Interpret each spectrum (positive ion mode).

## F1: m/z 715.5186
{"mzs": [80.9478,99.0802,101.0971,117.0903,118.0949,175.1019,175.1326,221.0151,233.1804,234.1765,236.1944,271.1959,277.9373,291.2100,349.2554,399.2452,407.2960,424.0773,622.0226,668.4682,696.1737,715.5150], "intensities": [7.2,7.8,10.1,100.0,11.1,11.7,70.7,7.8,31.6,16.9,8.5,7.5,9.4,22.8,11.7,10.7,9.4,7.8,8.1,9.4,13.0,11.1], "annotation": ["","C6H11O+","","C6H13O2+","","","C9H19O3+","","","","","","","C22H27+","","","","","","","","C36H75O13+ precursor"]}
Annotation: Likely PPG (12), CC(O)COC(C)COC(C)COC(C)COC(C)COC(C)COC(C)COC(C)COC(C)COC(C)COC(C)COC(C)CO (C36H74O13, [M+H]+). Likely class: Organooxygen compounds. A better scan would help confirm this. Confidence 0.78. It comes off at 5.6 min.
Structure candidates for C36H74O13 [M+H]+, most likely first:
  PPG (12), CC(O)COC(C)COC(C)COC(C)COC(C)COC(C)COC(C)COC(C)COC(C)COC(C)COC(C)COC(C)CO: 0.78
  not listed: 0.22

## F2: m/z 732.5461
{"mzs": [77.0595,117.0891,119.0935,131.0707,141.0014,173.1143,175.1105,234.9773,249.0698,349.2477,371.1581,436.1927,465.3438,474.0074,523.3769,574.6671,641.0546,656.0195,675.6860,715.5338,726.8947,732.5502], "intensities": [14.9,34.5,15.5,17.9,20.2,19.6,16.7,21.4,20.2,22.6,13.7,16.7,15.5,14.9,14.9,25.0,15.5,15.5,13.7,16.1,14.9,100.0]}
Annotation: Best ion formula, uncertain: C36H78NO13+. A better scan would help confirm this. Much of the strong signal is not assigned to this ion. It comes off at 5.6 min.

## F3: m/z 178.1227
{"mzs": [119.0489,159.0095,178.1210], "intensities": [29.2,10.2,100.0], "annotation": ["C8H7O+ loss of C3H9N","","C11H16NO+ precursor"]}
Annotation: Ion formula C11H16NO+; adduct and structure open. A better scan would help confirm this. Confidence 0.96. It comes off at 5.6 min.

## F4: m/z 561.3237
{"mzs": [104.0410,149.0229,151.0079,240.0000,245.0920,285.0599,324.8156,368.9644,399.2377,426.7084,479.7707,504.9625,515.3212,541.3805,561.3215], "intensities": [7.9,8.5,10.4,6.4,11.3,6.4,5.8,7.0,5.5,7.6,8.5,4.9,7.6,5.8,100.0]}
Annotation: Ion formula C26H50NaO11+; adduct and structure open. A better scan would help confirm this. It comes off at 5.7 min.

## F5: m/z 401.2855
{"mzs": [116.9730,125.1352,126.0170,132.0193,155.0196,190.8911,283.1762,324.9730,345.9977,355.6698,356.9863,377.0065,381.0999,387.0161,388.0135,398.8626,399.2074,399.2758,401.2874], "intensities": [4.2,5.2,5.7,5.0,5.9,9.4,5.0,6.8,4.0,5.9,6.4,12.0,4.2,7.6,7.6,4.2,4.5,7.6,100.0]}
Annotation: Best ion formula, uncertain: C20H42NaO6+. Another ion of the same compound would help confirm this. It comes off at 5.7 min.

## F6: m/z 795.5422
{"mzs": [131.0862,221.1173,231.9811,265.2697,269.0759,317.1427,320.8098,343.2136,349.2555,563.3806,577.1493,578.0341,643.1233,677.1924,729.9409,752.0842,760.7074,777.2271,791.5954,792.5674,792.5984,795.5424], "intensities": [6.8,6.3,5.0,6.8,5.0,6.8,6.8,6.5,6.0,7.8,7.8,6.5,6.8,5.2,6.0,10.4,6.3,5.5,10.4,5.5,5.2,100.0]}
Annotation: Best ion formula, uncertain: C39H80NaO14+. Another ion of the same compound would help confirm this. It comes off at 5.8 min.

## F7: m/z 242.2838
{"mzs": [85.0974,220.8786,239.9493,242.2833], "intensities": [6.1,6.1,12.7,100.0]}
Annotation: Best ion formula, uncertain: C16H36N+. It comes off at 5.8 min.

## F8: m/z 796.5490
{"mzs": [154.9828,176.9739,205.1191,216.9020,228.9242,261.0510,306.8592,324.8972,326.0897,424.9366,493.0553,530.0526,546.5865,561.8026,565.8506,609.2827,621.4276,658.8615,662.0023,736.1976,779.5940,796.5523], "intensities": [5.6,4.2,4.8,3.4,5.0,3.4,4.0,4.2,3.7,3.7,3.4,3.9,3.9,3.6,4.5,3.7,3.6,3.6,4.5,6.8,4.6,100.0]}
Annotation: Best ion formula, uncertain: C42H80NNaO9P+. Another ion of the same compound would help confirm this. It comes off at 5.9 min.

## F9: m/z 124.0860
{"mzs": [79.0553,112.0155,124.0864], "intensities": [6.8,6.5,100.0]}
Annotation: Ion formula C6H10N3+; adduct and structure open. A better scan would help confirm this. It comes off at 6.0 min.

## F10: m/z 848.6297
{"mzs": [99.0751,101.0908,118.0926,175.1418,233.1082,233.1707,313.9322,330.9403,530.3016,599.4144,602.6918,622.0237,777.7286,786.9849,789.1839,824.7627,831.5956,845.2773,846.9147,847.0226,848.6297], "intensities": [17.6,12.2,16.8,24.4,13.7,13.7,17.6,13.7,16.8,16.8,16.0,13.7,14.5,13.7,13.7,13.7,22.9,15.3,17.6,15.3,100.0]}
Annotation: Best ion formula, uncertain: C42H90NO15+. A better scan would help confirm this. Much of the strong signal is not assigned to this ion. It comes off at 6.1 min.

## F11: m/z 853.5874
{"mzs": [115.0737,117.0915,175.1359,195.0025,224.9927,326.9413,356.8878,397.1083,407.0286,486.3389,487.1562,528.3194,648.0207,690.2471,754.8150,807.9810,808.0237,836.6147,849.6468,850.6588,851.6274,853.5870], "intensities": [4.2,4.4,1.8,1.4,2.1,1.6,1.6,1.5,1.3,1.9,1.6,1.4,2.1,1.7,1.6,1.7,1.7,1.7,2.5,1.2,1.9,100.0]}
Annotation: Best ion formula, uncertain: C42H86NaO15+. Another ion of the same compound would help confirm this. It comes off at 6.1 min.

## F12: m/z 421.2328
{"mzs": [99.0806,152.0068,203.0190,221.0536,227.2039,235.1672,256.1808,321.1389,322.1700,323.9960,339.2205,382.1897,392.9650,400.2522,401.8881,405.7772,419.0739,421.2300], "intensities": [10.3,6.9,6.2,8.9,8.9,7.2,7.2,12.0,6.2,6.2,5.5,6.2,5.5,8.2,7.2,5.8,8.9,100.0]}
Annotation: Ion formula C18H39NaO7P+; adduct and structure open. It comes off at 6.1 min.

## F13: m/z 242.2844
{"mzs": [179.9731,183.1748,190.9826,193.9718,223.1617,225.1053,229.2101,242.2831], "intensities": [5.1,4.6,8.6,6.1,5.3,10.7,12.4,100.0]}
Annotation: Best ion formula, uncertain: C16H36N+. It comes off at 6.3 min.

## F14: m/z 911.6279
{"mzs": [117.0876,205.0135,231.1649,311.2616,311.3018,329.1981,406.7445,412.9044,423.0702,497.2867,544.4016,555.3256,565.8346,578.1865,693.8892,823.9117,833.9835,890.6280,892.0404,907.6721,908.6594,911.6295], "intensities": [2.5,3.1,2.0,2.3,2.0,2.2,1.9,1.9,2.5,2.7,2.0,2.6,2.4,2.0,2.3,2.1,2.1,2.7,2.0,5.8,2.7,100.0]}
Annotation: Ion formula C45H92NaO16+; adduct and structure open. Another ion of the same compound would help confirm this. It comes off at 6.3 min.

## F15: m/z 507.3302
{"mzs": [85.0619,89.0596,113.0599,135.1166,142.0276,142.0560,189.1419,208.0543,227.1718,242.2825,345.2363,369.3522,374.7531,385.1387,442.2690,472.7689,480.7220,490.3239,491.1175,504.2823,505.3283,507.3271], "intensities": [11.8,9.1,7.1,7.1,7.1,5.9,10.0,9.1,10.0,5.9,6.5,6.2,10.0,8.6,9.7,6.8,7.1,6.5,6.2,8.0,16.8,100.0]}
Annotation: Ion formula C27H48NaO7+; adduct and structure open. A better scan would help confirm this. It comes off at 6.4 min.

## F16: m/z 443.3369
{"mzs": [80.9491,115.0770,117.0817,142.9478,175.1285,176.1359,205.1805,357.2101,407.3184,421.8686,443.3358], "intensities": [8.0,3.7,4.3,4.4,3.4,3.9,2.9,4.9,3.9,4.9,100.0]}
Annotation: Best ion formula, uncertain: C23H48NaO6+. Another ion of the same compound would help confirm this. It comes off at 6.6 min.

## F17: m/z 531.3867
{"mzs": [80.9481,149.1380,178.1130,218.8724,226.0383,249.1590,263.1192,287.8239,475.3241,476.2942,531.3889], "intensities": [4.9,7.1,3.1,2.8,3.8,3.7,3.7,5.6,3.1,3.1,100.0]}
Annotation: Best ion formula, uncertain: C27H56NaO8+. Another ion of the same compound would help confirm this. It comes off at 6.7 min.

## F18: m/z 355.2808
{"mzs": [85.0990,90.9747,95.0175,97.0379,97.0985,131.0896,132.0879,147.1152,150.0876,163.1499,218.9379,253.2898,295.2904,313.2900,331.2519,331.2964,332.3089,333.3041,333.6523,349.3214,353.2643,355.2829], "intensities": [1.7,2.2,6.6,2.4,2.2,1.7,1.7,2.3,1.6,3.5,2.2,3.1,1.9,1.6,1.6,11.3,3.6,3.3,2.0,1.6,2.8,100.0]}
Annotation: Ion formula C19H40NaO4+; adduct and structure open. Another ion of the same compound would help confirm this. It comes off at 6.8 min.

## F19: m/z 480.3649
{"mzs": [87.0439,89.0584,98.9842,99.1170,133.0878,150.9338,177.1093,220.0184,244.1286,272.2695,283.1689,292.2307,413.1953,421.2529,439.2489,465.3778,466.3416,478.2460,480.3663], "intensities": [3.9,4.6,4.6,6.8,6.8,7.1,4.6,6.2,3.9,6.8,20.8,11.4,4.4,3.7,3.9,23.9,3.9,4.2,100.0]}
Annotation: Best ion formula, uncertain: C26H51NNaO5+. Another ion of the same compound would help confirm this. It comes off at 6.9 min.

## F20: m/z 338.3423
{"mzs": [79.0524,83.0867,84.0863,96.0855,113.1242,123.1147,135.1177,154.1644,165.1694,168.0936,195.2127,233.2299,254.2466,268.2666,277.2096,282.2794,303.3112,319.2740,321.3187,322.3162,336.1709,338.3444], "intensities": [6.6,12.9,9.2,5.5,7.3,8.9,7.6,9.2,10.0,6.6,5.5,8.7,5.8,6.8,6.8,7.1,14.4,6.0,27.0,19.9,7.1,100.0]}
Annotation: Neutral losses: C4H8 to 282.2794. Formula: undetermined. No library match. It comes off at 7.1 min.

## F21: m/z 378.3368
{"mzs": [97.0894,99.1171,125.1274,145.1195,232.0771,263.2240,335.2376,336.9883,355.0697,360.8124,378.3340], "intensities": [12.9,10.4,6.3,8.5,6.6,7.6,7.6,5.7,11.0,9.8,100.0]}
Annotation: Best ion formula, uncertain: C24H44NO2+. It comes off at 7.1 min.

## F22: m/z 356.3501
{"mzs": [75.0261,81.0715,109.1012,114.0919,125.0987,303.2979,313.2987,321.3171,331.3030,338.3406,339.3409,354.3240], "intensities": [4.4,4.8,4.3,7.6,5.3,4.2,4.9,8.8,26.0,100.0,21.9,5.5], "annotation": ["","","C8H13+","C6H12NO+","","","","","","C22H44NO+ loss of H2O","",""]}
Annotation: Best ion formula, uncertain: C22H46NO2+. Confidence 0.67. It comes off at 7.1 min.

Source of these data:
Mass spectrometer: maXis
Study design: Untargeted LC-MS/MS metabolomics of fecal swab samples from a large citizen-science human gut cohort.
Run type: blank
Dataset: AmericanGut3K dataset
